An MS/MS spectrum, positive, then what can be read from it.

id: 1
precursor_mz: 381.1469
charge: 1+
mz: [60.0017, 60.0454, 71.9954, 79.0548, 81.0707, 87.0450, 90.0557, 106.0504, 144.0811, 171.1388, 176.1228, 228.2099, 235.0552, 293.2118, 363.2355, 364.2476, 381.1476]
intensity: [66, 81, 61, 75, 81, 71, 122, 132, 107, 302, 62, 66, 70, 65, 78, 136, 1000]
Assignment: Small ions: 171.1388 C10H19O2+, 144.0811 C10H10N+, 106.0504 C3H8NO3+, 90.0557 C3H8NO2+, 87.0450 C4H7O2+, 81.0707 C6H9+, 79.0548 C6H7+. Formula: undetermined. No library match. Elutes at 1207 s.

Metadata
Organism: Cyrtopodium glutiniferum
MS platform: Q Exactive Plus
Study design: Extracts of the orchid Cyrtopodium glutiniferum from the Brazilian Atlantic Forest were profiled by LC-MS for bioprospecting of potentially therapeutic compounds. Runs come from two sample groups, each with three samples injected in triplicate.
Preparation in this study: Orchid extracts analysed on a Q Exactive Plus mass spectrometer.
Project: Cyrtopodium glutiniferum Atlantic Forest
